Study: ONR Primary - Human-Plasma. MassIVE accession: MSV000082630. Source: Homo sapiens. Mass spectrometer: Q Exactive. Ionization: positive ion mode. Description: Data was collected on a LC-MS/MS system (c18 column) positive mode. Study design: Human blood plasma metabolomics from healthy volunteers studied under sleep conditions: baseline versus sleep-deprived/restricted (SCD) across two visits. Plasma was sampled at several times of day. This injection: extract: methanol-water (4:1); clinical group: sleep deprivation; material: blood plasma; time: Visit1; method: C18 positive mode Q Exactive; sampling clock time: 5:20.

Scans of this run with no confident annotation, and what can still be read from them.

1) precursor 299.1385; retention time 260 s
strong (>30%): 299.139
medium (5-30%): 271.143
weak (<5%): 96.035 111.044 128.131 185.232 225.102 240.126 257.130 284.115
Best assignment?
Tentative composition C17H19N2O3+. Estimated probability 0.78.
Annotated peaks: 111.044 = C6H7O2+; 225.102 = C14H13N2O+ (loss of C3H6O2); 240.126 = C15H16N2O+•; 271.143 = C16H19N2O2+ (loss of CO); 284.115 = C16H16N2O3+•; 299.139 = C17H19N2O3+ precursor

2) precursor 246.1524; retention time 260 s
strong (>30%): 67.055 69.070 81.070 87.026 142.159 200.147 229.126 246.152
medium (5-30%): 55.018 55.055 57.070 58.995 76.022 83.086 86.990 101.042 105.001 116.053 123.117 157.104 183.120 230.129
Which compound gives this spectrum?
Likely 2-octyl-1,3-thiazolidine-4-carboxylic acid, CCCCCCCCC1NC(C(=O)O)CS1 (C12H23NO2S, [M+H]+). Likely class: Carboxylic acids and derivatives. Estimated probability 0.70.
Chance of each structure for C12H23NO2S [M+H]+: 2-octyl-1,3-thiazolidine-4-carboxylic acid, CCCCCCCCC1NC(C(=O)O)CS1 (70%); something else (30%)
Annotated peaks: 55.018 = C3H3O+; 55.055 = C4H7+; 57.070 = C4H9+ from *CCCC; 58.995 = C2H3S+; 67.055 = C5H7+; 69.070 = C5H9+; 76.022 = C2H6NS+; 81.070 = C6H9+; 83.086 = C6H11+; 86.990 = C3H3OS+; 87.026 = C4H7S+; 101.042 = C5H9S+; 105.001 = C3H5O2S+; 116.053 = C5H10NS+; 123.117 = C9H15+; 142.159 = C9H20N+; 157.104 = C9H17S+ (loss of C3H7NO2); 183.120 = C11H19S+ (loss of CH5NO2); 200.147 = C11H22NS+ (loss of CH2O2); 229.126 = C12H21O2S+ (loss of NH3); 246.152 = C12H24NO2S+ precursor

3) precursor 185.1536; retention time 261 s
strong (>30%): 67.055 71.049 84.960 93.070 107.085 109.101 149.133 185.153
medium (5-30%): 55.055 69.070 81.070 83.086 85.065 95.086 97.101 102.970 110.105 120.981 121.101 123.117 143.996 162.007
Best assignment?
The ion is C11H21O2+. Estimated probability 1.00.
Chance of each structure: undecane-2,10-dione, CC(=O)CCCCCCCC(C)=O as [M+H]+ (11%); 4,6-dihydroxy-9-methyldecan-2-one, CC(=O)CC(O)CC(O)CCC(C)C as [M+H-H2O]+ (4%); something else (85%)
Annotated peaks: 55.055 = C4H7+; 67.055 = C5H7+; 69.070 = C5H9+; 71.049 = C4H7O+; 81.070 = C6H9+; 83.086 = C6H11+; 85.065 = C5H9O+; 93.070 = C7H9+ (loss of C4H12O2); 95.086 = C7H11+ (loss of C4H10O2); 97.101 = C7H13+ (loss of C4H8O2); 107.085 = C8H11+ (loss of C3H10O2); 109.101 = C8H13+ (loss of C3H8O2); 121.101 = C9H13+ (loss of C2H8O2); 123.117 = C9H15+ (loss of C2H6O2); 149.133 = C11H17+ (loss of 2 H2O); 185.153 = C11H21O2+ precursor

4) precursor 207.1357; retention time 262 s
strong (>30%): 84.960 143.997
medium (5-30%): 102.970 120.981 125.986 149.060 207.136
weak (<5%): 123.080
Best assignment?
The ion is C11H20NaO2+. This ion alone may not settle the call. Much of the strong signal is not assigned to this ion.

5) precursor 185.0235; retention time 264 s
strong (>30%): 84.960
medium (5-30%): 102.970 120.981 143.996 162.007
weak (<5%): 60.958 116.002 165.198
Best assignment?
Reads as calcium adduct ion (CaC5H9N2O3+). Estimated probability 0.93.

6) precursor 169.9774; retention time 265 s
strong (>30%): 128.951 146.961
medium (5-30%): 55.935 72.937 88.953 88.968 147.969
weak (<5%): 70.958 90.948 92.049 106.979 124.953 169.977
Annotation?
Reads as inorganic or metal-containing ion. Estimated probability 0.80.

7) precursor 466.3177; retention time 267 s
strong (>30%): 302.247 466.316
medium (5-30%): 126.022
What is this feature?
[M+H]+ of C26H43NO6; a weak lead is glycocholic acid, CC(CCC(=O)NCC(=O)O)C1CCC2C3C(O)CC4CC(O)CCC4(C)C3CC(O)C12C or something close to it. Likely class: Steroids and steroid derivatives. A better scan would help confirm this. Estimated probability 0.54.
Chance of each structure for C26H43NO6 [M+H]+: glycocholic acid, CC(CCC(=O)NCC(=O)O)C1CCC2C3C(O)CC4CC(O)CCC4(C)C3CC(O)C12C (7%); CC(CCC(=O)NCC(=O)O)C1CCC2C3CC(O)C4C(O)CCCC4(C)C3CC(O)C12C (6%); CC(CCC=O)C1CCC2C3C(O)CC4CC(O)(NCC(=O)O)CCC4(C)C3CC(O)C12C (6%); CC(CCC(=O)NCC(=O)O)C1CCC2C3(O)CCC4CC(O)CCC4(C)C3CC(O)C12C (5%); CC(CCC(=O)O)C1CCC2C3C(O)CC4CC(OC(=O)CN)CCC4(C)C3CC(O)C12C (5%); something else (71%)
Annotated peaks: 302.247 = C20H32NO+; 466.316 = C26H44NO6+ precursor

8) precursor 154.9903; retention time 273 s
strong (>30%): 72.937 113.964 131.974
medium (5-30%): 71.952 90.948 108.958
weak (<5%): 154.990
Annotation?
Reads as inorganic or metal-containing ion. Estimated probability 0.80.

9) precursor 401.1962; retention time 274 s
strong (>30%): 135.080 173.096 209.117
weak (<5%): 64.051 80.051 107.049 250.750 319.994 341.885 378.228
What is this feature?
Ion C23H29O6+, likely [M+H]+ of C23H28O6; structure open. Likely class: Benzene and substituted derivatives. Estimated probability 0.79.
Annotated peaks: 135.080 = C9H11O+; 173.096 = C12H13O+; 209.117 = C12H17O3+

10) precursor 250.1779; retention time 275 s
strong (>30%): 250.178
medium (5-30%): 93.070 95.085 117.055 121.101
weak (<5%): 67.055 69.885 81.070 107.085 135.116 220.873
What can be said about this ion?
Ion C13H25NNaO2+, likely [M+Na]+ of C13H25NO2; structure open. This ion alone may not settle the call. Estimated probability 0.75.
Annotated peaks: 67.055 = C5H7+; 81.070 = C6H9+; 93.070 = C7H9+; 95.085 = C7H11+; 107.085 = C8H11+; 121.101 = C9H13+; 135.116 = C10H15+; 250.178 = C13H25NNaO2+ precursor

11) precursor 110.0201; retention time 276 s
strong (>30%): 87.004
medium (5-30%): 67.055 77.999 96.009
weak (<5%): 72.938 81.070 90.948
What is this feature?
Reads as magnesium adduct ion (MgC2H4N3O+). A better scan would help confirm this. Estimated probability 0.90.

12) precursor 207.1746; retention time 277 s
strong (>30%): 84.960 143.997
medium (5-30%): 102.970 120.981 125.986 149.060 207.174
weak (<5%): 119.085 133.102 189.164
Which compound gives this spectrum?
Tentative composition C14H23O+. A better scan would help confirm this. Much of the strong signal is not assigned to this ion.

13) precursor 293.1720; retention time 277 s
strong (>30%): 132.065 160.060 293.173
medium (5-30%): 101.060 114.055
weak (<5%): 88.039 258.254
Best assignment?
By mass alone: 160.060 C6H10NO4+, 132.065 C5H10NO3+, 114.055 C5H8NO2+, 101.060 C5H9O2+. Formula: undetermined. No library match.

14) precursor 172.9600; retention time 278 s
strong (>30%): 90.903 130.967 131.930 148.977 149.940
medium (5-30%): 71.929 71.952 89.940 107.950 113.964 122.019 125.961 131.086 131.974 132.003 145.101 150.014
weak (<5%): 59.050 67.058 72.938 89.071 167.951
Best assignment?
Reads as inorganic or metal-containing ion. Estimated probability 0.80.

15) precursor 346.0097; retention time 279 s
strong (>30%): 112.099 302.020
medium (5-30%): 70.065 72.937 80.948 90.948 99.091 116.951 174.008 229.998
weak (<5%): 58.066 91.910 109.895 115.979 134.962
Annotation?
Precursor loses CO2 to 302.020. By mass alone: 99.091 C5H11N2+, 70.065 C4H8N+. Possible markers: 70.065 (proline immonium). Formula: undetermined. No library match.

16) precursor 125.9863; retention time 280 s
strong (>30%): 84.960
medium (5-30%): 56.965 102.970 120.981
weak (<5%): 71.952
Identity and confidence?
Reads as calcium adduct ion (CaC3H4NO2+). Estimated probability 0.65.

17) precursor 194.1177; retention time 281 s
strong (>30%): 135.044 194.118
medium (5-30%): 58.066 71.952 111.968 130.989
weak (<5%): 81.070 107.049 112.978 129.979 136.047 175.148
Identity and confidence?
Ion C11H16NO2+, likely [M]+ of C11H16NO2; structure open. Estimated probability 0.81.
Chance of each structure for C11H16NO2 [M]+: (4-carboxyphenyl)methyl-trimethylazanium, C[N+](C)(C)Cc1ccc(C(=O)O)cc1 (48%); (3-carboxyphenyl)methyl-trimethylazanium, C[N+](C)(C)Cc1cccc(C(=O)O)c1 (3%); something else (49%)
Annotated peaks: 58.066 = C3H8N+; 107.049 = C7H7O+ (loss of C4H9NO); 135.044 = C8H7O2+ (loss of C3H9N); 194.118 = C11H16NO2+ precursor

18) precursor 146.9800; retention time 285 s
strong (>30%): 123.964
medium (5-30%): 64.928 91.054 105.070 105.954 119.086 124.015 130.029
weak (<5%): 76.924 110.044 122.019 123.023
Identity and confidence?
Reads as inorganic or metal-containing ion. A better scan would help confirm this. Estimated probability 0.78.

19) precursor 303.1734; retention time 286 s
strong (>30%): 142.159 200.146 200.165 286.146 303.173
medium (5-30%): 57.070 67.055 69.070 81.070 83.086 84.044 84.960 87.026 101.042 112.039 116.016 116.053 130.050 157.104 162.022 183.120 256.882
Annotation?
Likely 2-[(2-octyl-1,3-thiazolidine-4-carbonyl)amino]acetic acid, CCCCCCCCC1NC(C(=O)NCC(=O)O)CS1 or a close isomer (C14H26N2O3S, [M+H]+). Likely class: Carboxylic acids and derivatives. Estimated probability 0.72.
Chance of each structure for C14H26N2O3S [M+H]+: 2-[(2-octyl-1,3-thiazolidine-4-carbonyl)amino]acetic acid, CCCCCCCCC1NC(C(=O)NCC(=O)O)CS1 (72%); something else (28%)
Annotated peaks: 57.070 = C4H9+; 67.055 = C5H7+; 69.070 = C5H9+; 81.070 = C6H9+; 83.086 = C6H11+; 84.044 = C4H6NO+; 87.026 = C4H7S+; 101.042 = C5H9S+; 112.039 = C5H6NO2+; 116.016 = C4H6NOS+; 116.053 = C5H10NS+; 130.050 = C5H8NO3+; 142.159 = C9H20N+; 157.104 = C9H17S+; 162.022 = C5H8NO3S+; 183.120 = C11H19S+; 200.146 = C11H22NS+; 200.165 = C11H22NO2+; 286.146 = C14H24NO3S+ (loss of NH3); 303.173 = C14H27N2O3S+ precursor

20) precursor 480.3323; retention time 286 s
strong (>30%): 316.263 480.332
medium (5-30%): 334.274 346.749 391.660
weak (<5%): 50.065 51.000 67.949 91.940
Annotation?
Tentative composition C27H46NO6+. Estimated probability 0.71.
Annotated peaks: 316.263 = C21H34NO+; 334.274 = C21H36NO2+; 480.332 = C27H46NO6+ precursor

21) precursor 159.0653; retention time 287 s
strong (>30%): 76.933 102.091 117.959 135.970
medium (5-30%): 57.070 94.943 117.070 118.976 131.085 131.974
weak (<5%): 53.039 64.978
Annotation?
Reads as inorganic or metal-containing ion. A better scan would help confirm this. Estimated probability 0.78.

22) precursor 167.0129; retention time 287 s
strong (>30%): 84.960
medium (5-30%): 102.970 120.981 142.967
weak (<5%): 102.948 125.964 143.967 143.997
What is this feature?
Reads as inorganic or metal-containing ion. Estimated probability 0.80.
